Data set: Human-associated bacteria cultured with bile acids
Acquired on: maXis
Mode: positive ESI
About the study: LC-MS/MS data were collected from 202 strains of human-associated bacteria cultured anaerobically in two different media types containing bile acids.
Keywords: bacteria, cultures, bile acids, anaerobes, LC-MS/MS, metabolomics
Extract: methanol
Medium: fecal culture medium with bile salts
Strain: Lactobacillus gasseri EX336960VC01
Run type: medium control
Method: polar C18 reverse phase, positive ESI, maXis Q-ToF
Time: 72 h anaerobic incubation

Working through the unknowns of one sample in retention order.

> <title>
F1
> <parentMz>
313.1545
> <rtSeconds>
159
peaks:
ion at 120.0811, 100 (C8H10N+ loss of C10H11NO3)
ion at 130.0645, 18 (C9H8N+ loss of C9H13NO3)
ion at 121.0838, 16
ion at 136.0735, 13
ion at 133.0831, 13
ion at 244.2111, 13
ion at 265.0979, 12 (C16H13N2O2+ loss of C2H8O)
ion at 230.9229, 12
ion at 86.0979, 10
ion at 127.0869, 10 (C6H11N2O+ loss of C12H10O2)
ion at 293.1302, 9
ion at 155.1125, 9
ion at 214.0886, 9
ion at 217.0676, 9
ion at 285.0798, 9
ion at 193.0538, 8
ion at 238.0781, 8
ion at 128.1035, 8
ion at 189.0648, 8 (C10H9N2O2+ loss of C8H12O)
ion at 240.1024, 8 (C15H14NO2+ loss of C3H7NO)
ion at 135.0663, 8
ion at 265.0748, 8
ion at 118.0842, 8
ion at 176.1091, 8
ion at 229.1384, 8
ion at 251.9895, 8
ion at 77.0356, 7
ion at 226.0587, 7
$$$$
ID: Tentatively Phe-Phe, NC(Cc1ccccc1)C(=O)NC(Cc1ccccc1)C(=O)O or a related isomer (C18H20N2O3, [M+H]+). Confidence 0.56.
Candidates for C18H20N2O3 [M+H]+, with the chance of each: Phe-Phe, NC(Cc1ccccc1)C(=O)NC(Cc1ccccc1)C(=O)O, p=0.56; Cc1ccc(NC(=O)NC(Cc2ccccc2)C(=O)O)cc1C, p=0.09; other, p=0.35

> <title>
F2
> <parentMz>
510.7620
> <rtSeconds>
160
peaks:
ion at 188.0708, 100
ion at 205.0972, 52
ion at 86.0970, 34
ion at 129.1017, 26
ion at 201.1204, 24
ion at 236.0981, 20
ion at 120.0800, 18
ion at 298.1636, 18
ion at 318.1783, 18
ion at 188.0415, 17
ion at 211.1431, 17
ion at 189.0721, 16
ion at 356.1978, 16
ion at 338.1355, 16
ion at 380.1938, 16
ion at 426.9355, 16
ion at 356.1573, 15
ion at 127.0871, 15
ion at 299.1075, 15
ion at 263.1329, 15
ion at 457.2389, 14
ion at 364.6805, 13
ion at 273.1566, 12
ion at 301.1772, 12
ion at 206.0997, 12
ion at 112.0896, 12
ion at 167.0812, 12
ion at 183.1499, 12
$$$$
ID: By mass alone: 127.0871 C6H11N2O+, 120.0800 C8H10N+, 86.0970 C5H12N+. Often a marker: 120.0800 (phenylalanine immonium), 86.0970 (leucine or isoleucine immonium); isomers are possible.

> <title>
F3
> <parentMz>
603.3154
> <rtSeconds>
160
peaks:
ion at 263.1375, 100
ion at 433.2040, 63 (C16H29N6O8+ loss of C13H14)
ion at 171.0756, 44 (C7H11N2O3+)
ion at 320.1570, 40 (C11H22N5O6+)
ion at 155.0813, 26 (C7H11N2O2+)
ion at 84.0808, 20 (C5H10N+)
ion at 120.0774, 20 (C3H10N3O2+)
ion at 169.1297, 19
ion at 136.0774, 19
ion at 286.1428, 18 (C17H20NO3+)
ion at 110.0715, 17 (C5H8N3+)
ion at 173.0910, 16
ion at 86.0615, 16
ion at 157.0980, 16 (C7H13N2O2+)
ion at 261.1300, 15 (C8H17N6O4+)
ion at 256.1556, 14
ion at 344.1988, 14
ion at 264.1454, 13
ion at 143.0767, 12
ion at 298.2117, 12 (C15H28N3O3+)
ion at 434.2236, 11 (C17H32N5O8+ loss of C12H11N)
ion at 430.2079, 11 (C21H28N5O5+ loss of C8H15NO3)
ion at 430.3192, 11
ion at 229.1549, 11 (C11H21N2O3+)
ion at 470.2162, 10
ion at 115.0855, 10
ion at 284.1572, 10 (C8H22N5O6+)
ion at 341.2632, 10
$$$$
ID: Ion formula probably C29H43N6O8+. Confidence 0.53.

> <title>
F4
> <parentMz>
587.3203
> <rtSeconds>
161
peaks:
ion at 302.1713, 100 (C13H24N3O5+)
ion at 185.0916, 54 (C8H13N2O3+)
ion at 120.0820, 38
ion at 110.0732, 34
ion at 129.1016, 28 (C6H13N2O+)
ion at 241.1278, 28 (C9H21O7+)
ion at 258.1584, 27
ion at 159.0927, 23
ion at 339.1729, 20
ion at 173.0944, 20 (C10H11N3+•)
ion at 187.0897, 19
ion at 84.0440, 18 (C4H6NO+)
ion at 303.1705, 18 (C17H23N2O3+)
ion at 86.0957, 17 (C5H12N+)
ion at 360.6512, 17
ion at 538.2382, 15
ion at 228.1247, 15 (C12H14N5+)
ion at 463.2365, 15 (C26H31N4O4+ loss of C3H12N2O3)
ion at 157.0931, 15
ion at 266.1558, 14
ion at 144.0804, 14 (C10H10N+)
ion at 504.4832, 14
ion at 483.4395, 14
ion at 415.1488, 14 (C21H23N2O7+ loss of C8H20N4)
ion at 438.4655, 13
ion at 383.2141, 13 (C17H29N5O5+•)
ion at 205.1118, 13
ion at 346.1949, 12 (C13H26N6O5+•)
$$$$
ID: Likely formula C29H42N6O7 ([M+H]+, ion C29H43N6O7+). This scan alone may not settle the call. Confidence 0.81.

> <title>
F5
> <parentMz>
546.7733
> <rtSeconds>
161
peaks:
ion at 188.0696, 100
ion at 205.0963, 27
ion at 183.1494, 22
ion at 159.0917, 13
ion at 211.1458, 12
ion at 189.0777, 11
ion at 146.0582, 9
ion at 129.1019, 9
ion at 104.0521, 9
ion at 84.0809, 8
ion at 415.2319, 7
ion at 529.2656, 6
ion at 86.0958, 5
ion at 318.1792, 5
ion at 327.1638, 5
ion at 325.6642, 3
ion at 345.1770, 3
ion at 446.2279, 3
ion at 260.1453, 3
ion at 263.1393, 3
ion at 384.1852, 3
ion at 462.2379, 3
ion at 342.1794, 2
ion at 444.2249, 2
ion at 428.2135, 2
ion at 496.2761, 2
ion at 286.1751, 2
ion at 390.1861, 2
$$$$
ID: By mass alone: 159.0917 C10H11N2+, 86.0958 C5H12N+, 84.0809 C5H10N+.

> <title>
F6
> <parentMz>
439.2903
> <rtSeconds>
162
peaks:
ion at 183.1481, 100 (C10H19N2O+)
ion at 211.1432, 59 (C11H19N2O2+)
ion at 120.0803, 36 (C8H10N+)
ion at 229.1511, 31
ion at 86.0966, 29 (C5H12N+)
ion at 159.0901, 28
ion at 116.0689, 23
ion at 327.2136, 19 (C16H29N3O4+•)
ion at 84.0801, 18 (C5H10N+)
ion at 181.1310, 15
ion at 185.1627, 13
ion at 188.0696, 12
ion at 326.2105, 12 (C21H28NO2+ loss of CH11N3O3)
ion at 101.0703, 12 (C4H9N2O+)
ion at 110.0677, 11
ion at 212.1480, 11
ion at 98.0600, 10 (C5H8NO+)
ion at 184.1495, 10
ion at 129.1002, 10
ion at 217.1296, 9 (C8H17N4O3+)
ion at 240.1270, 9
ion at 98.1007, 8
ion at 115.0872, 8 (C5H11N2O+)
ion at 284.1263, 8
ion at 216.1400, 8
ion at 291.0835, 8
ion at 347.1700, 8
ion at 122.0708, 7 (C6H8N3+)
$$$$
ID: Ion formula probably C22H39N4O5+. This scan alone may not settle the call. Confidence 0.79.

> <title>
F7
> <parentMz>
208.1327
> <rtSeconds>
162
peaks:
ion at 120.0802, 100 (C8H10N+ loss of C4H8O2)
ion at 103.0530, 16
ion at 86.0947, 12
ion at 154.0707, 9
ion at 84.9602, 8
ion at 98.0601, 8 (C5H8NO+ loss of C7H10O)
ion at 114.0888, 7
ion at 121.0828, 6
ion at 107.0472, 5
ion at 166.0863, 5 (C9H12NO2+ loss of C3H6)
ion at 176.0759, 4
ion at 77.0374, 4
ion at 127.0913, 4
ion at 134.0334, 3
ion at 194.9870, 3
ion at 129.9511, 3
ion at 130.0615, 3
ion at 93.0678, 3
ion at 100.0748, 3
ion at 151.0374, 3
ion at 117.0558, 3
ion at 131.0475, 3
ion at 138.0991, 3
ion at 149.0587, 3
ion at 138.1206, 3
ion at 156.9734, 3
ion at 163.1235, 3
ion at 166.1250, 3
$$$$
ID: Ion formula C12H18NO2+; adduct and structure open. Class: Carboxylic acids and derivatives. This scan alone may not settle the call. Confidence 0.97.

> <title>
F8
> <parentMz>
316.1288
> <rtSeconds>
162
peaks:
ion at 188.0703, 100 (C11H10NO2+ loss of C5H8N2O2)
ion at 132.0805, 49 (C9H10N+ loss of C7H8N2O4)
ion at 146.0596, 37 (C9H8NO+ loss of C7H10N2O3)
ion at 159.0902, 33
ion at 130.0666, 25
ion at 157.1357, 17
ion at 170.0578, 16 (C8H10O4+•)
ion at 189.0827, 15
ion at 205.0951, 15
ion at 143.1184, 12
ion at 225.1057, 11
ion at 138.0546, 11 (C7H8NO2+ loss of C9H10N2O2)
ion at 86.0957, 10 (C5H12N+)
ion at 144.0795, 9
ion at 273.9576, 9
ion at 139.0500, 9 (C6H7N2O2+ loss of C10H11NO2)
ion at 157.1046, 9
ion at 118.0599, 8
ion at 270.1242, 8 (C15H16N3O2+ loss of CH2O2)
ion at 153.0670, 8
ion at 189.0461, 8
ion at 137.0052, 8
ion at 84.0842, 8
ion at 182.1189, 8
ion at 160.0351, 7 (C4H6N3O4+ loss of C12H12)
ion at 247.1992, 7
ion at 155.0925, 7
ion at 160.0944, 7
$$$$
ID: Ion formula C16H18N3O4+; adduct and structure open. Class: Carboxylic acids and derivatives. Confidence 0.99.
Candidates, with the chance of each: Golotimod, NC(CCC(=O)NC(Cc1c[nH]c2ccccc12)C(=O)O)C(=O)O as [M+H-H2O]+, p=0.30; PyroGlu-Trp, O=C1CCC(C(=O)NC(Cc2c[nH]c3ccccc23)C(=O)O)N1 as [M+H]+, p=0.09; other, p=0.61

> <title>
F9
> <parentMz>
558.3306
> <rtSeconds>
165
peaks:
ion at 360.1917, 100 (C19H26N3O4+ loss of C10H18N2O2)
ion at 263.1383, 83 (C14H19N2O3+)
ion at 120.0799, 33 (C8H10N+)
ion at 175.1198, 20 (C6H15N4O2+)
ion at 264.1371, 19
ion at 189.0869, 15 (C7H13N2O4+)
ion at 361.1970, 14
ion at 129.1007, 13
ion at 86.0959, 11 (C5H12N+)
ion at 146.0595, 11 (C9H8NO+)
ion at 497.1620, 11
ion at 200.1092, 10
ion at 219.1193, 10
ion at 508.2432, 10
ion at 195.1075, 10
ion at 488.1849, 10
ion at 197.1174, 9 (C11H17O3+)
ion at 313.2315, 9
ion at 328.1779, 9
ion at 85.0300, 9
ion at 242.1098, 9 (C5H16N5O6+)
ion at 270.1605, 9 (C16H20N3O+)
ion at 101.0681, 9
ion at 175.0346, 8 (C5H7N2O5+)
ion at 149.1037, 8 (C4H13N4O2+)
ion at 292.1388, 8 (C13H18N5O3+)
ion at 418.2401, 8 (C27H32NO3+ loss of C2H12N4O3)
ion at 555.2292, 8
$$$$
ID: Tentatively CC(C)C(N)C(=O)NC(C(=O)N1CCCC1C(=O)N1CCCC1C(=O)NC(Cc1ccccc1)C(=O)O)C(C)C or a related isomer (C29H43N5O6, [M+H]+). This scan alone may not settle the call. Confidence 0.50.
Candidates for C29H43N5O6 [M+H]+, with the chance of each: CC(C)C(N)C(=O)NC(C(=O)N1CCCC1C(=O)N1CCCC1C(=O)NC(Cc1ccccc1)C(=O)O)C(C)C, p=0.36; other, p=0.64

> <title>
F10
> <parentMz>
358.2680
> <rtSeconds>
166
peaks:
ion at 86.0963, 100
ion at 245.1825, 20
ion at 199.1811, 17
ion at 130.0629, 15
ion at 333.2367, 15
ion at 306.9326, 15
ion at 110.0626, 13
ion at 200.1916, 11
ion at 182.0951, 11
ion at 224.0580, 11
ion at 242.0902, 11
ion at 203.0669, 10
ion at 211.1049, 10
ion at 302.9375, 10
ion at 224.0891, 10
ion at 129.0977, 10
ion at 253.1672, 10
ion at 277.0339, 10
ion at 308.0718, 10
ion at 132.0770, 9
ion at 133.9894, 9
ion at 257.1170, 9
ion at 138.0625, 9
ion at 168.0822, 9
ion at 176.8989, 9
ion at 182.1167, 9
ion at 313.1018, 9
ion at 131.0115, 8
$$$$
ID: Ion formula probably C18H36N3O4+. This scan alone may not settle the call.

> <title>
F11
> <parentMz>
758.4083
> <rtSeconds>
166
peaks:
ion at 344.1813, 100
ion at 217.1336, 32 (C13H17N2O+)
ion at 227.1013, 27
ion at 588.3030, 26 (C29H42N5O8+ loss of C8H14N2O2)
ion at 345.1896, 17
ion at 589.3067, 17
ion at 268.1616, 15 (C8H22N5O5+)
ion at 229.1155, 14 (C5H17N4O6+)
ion at 245.1259, 13
ion at 129.1012, 13
ion at 199.1083, 12 (C9H15N2O3+)
ion at 120.0792, 10
ion at 140.0677, 9
ion at 326.1732, 9
ion at 450.1502, 8 (C20H24N3O9+)
ion at 247.1294, 8
ion at 171.0797, 8 (C12H11O+)
ion at 86.0945, 8
ion at 155.0814, 7 (C7H11N2O2+)
ion at 570.3008, 7
ion at 228.1074, 6
ion at 169.0984, 5
ion at 453.2446, 5
ion at 270.1395, 5 (C7H20N5O6+)
ion at 238.1175, 5
ion at 641.3381, 5
ion at 491.2562, 5
ion at 346.2040, 5
$$$$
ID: Likely formula C37H55N7O10 ([M+H]+, ion C37H56N7O10+). Class: Carboxylic acids and derivatives. Confidence 0.83.
Candidates for C37H55N7O10 [M+H]+, with the chance of each: CC(NC(=O)C(N)C(C)C)C(=O)N1CCCC1C(=O)NC(Cc1ccccc1)C(=O)N1CCCC1C(=O)NC(CCC(=O)O)C(=O)NC(C(=O)O)C(C)C (in silico), p=0.22; other, p=0.78

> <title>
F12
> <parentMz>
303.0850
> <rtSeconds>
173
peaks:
ion at 153.0175, 100 (C7H5O4+ loss of C9H10O2)
ion at 177.0519, 24
ion at 149.0614, 18
ion at 303.0808, 15
ion at 146.0643, 12
ion at 154.0419, 10
ion at 116.0696, 9
ion at 162.0187, 9
ion at 284.1466, 9
ion at 93.0681, 9
ion at 207.0486, 9
ion at 179.0344, 8 (C9H7O4+ loss of C7H8O2)
ion at 142.9852, 8
ion at 145.0295, 8
ion at 227.0183, 8
ion at 268.0492, 8
ion at 196.1115, 8
ion at 188.0708, 7
ion at 155.0890, 7
ion at 178.1322, 7
ion at 258.1117, 7
ion at 285.1192, 7
ion at 286.2331, 7
ion at 220.8870, 7
ion at 146.0229, 6
ion at 209.0893, 6
ion at 220.8581, 6
ion at 100.0221, 6
$$$$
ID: Ion formula probably C16H15O6+. Confidence 0.66.

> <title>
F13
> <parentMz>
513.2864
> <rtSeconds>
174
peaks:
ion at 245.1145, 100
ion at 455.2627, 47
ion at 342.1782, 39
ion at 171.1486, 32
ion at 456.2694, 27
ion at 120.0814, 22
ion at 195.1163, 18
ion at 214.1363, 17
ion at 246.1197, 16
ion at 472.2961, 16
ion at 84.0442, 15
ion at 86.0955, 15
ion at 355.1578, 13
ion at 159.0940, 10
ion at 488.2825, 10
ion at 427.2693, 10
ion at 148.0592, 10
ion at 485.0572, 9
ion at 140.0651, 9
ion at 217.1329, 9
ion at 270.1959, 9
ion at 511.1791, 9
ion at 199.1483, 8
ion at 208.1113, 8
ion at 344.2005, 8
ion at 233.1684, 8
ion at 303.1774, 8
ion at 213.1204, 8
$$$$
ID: By mass alone: 120.0814 C8H10N+, 86.0955 C5H12N+, 84.0442 C4H6NO+. Often a marker: 120.0814 (phenylalanine immonium), 84.0442 (glutamate or glutamine fragment); isomers are possible.

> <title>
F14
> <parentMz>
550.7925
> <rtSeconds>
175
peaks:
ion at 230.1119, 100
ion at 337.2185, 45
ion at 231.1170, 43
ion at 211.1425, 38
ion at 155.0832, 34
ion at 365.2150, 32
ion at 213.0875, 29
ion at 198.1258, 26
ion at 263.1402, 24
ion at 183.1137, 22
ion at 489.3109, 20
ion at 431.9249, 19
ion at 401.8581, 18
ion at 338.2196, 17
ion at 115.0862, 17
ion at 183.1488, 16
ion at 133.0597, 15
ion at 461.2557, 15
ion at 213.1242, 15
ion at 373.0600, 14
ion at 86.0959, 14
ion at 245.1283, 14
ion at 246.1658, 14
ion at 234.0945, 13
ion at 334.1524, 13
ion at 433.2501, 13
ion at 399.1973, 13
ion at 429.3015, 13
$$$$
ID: By mass alone: 115.0862 C5H11N2O+, 86.0959 C5H12N+.

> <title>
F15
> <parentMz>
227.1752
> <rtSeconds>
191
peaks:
ion at 86.0962, 100 (C5H12N+ loss of C7H11NO2)
ion at 154.1577, 52
ion at 84.9594, 13
ion at 182.1498, 12
ion at 199.1794, 10 (C11H23N2O+ loss of CO)
ion at 114.9592, 8
ion at 115.0084, 8
ion at 92.0496, 8 (C6H6N+ loss of C6H17NO2)
ion at 148.0516, 7
ion at 214.9786, 7
ion at 114.0550, 7 (C5H8NO2+ loss of C7H15N)
ion at 135.9447, 7
ion at 87.0922, 7 (C4H11N2+ loss of C8H12O2)
ion at 189.0257, 7
ion at 85.0392, 6 (C3H5N2O+ loss of C9H18O)
ion at 91.0530, 6
ion at 183.0654, 6
ion at 219.0237, 6
ion at 98.0948, 6
ion at 141.9581, 5
ion at 131.0884, 5
ion at 199.1495, 5
ion at 198.1051, 5
ion at 112.1114, 5 (C7H14N+ loss of C5H9NO2)
ion at 169.0756, 4
ion at 200.1824, 4
ion at 105.0580, 3
$$$$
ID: Likely formula C12H22N2O2 ([M+H]+, ion C12H23N2O2+). Class: Carboxylic acids and derivatives. Confidence 0.77.
Candidates for C12H22N2O2 [M+H]+, with the chance of each: Cyclo(L-leucyl-leucyl), CC(C)CC1NC(=O)C(CC(C)C)NC1=O, p=0.10; Cyclo-(Leu-Ile), CCC(C)C1N=C(O)C(CC(C)C)N=C1O, p=0.05; other, p=0.85

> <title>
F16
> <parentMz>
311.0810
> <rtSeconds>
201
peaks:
ion at 156.0768, 100 (C6H10N3O2+ loss of C6H5NO2S)
ion at 108.0432, 41 (C4H4N4+•)
ion at 156.0109, 32 (C6H6NO2S+ loss of C6H9N3O2)
ion at 92.0480, 26
ion at 311.0804, 23 (C12H15N4O4S+ precursor)
ion at 295.1066, 17
ion at 173.0540, 9
ion at 110.0608, 9 (C6H8NO+)
ion at 218.0213, 9
ion at 140.0303, 8
ion at 251.9032, 8
ion at 157.0812, 7
ion at 236.9676, 7
ion at 143.0826, 6
ion at 214.0388, 5
ion at 133.0281, 5 (C8H5O2+ loss of C4H10N4O2S)
ion at 244.0526, 5
ion at 93.0677, 5
ion at 204.9271, 5
ion at 210.0902, 5
ion at 216.9091, 5
ion at 223.1198, 5 (C10H15N4O2+ loss of C2O2S)
ion at 155.0725, 5
ion at 199.9479, 5
ion at 246.1478, 5
ion at 265.2282, 5
ion at 296.1024, 4
ion at 229.9495, 4
$$$$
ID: [M+H]+ of C12H14N4O4S; best candidate, uncertain: Sulfadimethoxine, COc1cc(NS(=O)(=O)c2ccc(N)cc2)nc(OC)n1. Class: Benzene and substituted derivatives. Confidence 0.56.
Candidates for C12H14N4O4S [M+H]+, with the chance of each: Sulfadimethoxine, COc1cc(NS(=O)(=O)c2ccc(N)cc2)nc(OC)n1, p=0.56; Sulfadoxine, COc1ncnc(NS(=O)(=O)c2ccc(N)cc2)c1OC, p=0.08; sulphamoprine, COc1cc(OC)nc(NS(=O)(=O)c2ccc(N)cc2)n1, p=0.08; other, p=0.28

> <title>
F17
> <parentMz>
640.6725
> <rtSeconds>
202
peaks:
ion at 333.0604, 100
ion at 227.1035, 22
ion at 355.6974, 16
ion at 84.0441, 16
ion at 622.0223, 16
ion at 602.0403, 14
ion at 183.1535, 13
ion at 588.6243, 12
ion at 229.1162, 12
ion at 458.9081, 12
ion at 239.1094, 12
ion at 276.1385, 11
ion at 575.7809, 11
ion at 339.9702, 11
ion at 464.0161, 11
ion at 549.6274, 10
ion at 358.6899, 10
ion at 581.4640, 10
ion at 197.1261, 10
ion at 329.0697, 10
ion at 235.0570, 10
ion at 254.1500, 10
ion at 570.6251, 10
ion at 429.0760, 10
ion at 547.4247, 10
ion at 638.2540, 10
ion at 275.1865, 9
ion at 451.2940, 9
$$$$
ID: By mass alone: 84.0441 C4H6NO+. Often a marker: 84.0441 (glutamate or glutamine fragment); isomers are possible.

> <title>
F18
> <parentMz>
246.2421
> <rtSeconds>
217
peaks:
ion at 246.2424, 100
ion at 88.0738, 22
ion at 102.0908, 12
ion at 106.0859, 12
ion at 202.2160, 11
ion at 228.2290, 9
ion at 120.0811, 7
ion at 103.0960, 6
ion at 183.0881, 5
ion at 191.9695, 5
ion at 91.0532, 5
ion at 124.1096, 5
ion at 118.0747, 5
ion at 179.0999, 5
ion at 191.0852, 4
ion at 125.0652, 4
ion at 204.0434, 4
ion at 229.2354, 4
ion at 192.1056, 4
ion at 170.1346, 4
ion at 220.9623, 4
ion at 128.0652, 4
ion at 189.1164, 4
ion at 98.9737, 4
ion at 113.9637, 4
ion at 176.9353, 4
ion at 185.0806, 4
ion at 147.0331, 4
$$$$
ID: Ion formula probably C14H32NO2+.

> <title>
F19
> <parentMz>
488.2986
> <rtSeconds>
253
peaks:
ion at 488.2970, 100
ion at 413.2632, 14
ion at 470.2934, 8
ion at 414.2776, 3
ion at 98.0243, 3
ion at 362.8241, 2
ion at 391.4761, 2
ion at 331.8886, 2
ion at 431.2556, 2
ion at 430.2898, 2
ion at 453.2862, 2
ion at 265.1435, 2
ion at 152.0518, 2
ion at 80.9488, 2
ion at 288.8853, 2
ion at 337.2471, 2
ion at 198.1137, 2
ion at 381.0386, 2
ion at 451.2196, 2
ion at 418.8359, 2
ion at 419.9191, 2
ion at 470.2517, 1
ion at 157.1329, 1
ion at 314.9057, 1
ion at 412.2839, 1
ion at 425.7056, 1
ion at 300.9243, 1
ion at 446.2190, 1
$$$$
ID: Ion formula C26H43NNaO6+; adduct and structure open.
